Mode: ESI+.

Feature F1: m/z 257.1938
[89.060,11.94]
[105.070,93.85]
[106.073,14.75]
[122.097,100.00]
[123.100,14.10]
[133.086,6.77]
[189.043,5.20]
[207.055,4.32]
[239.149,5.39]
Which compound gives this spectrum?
No confident match or formula. It comes off at 0.8 min.

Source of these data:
Source: Homo sapiens
Mass spectrometer: Q Exactive
Study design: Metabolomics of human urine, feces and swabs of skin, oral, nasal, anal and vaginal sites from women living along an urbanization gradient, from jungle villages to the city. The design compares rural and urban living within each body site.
Method: C18 positive ESI, Q Exactive
Clinical group: healthy
Extract: ethanol-water (9:1)
Material: vagina
Data set: Amerindians UrbanizationGradient
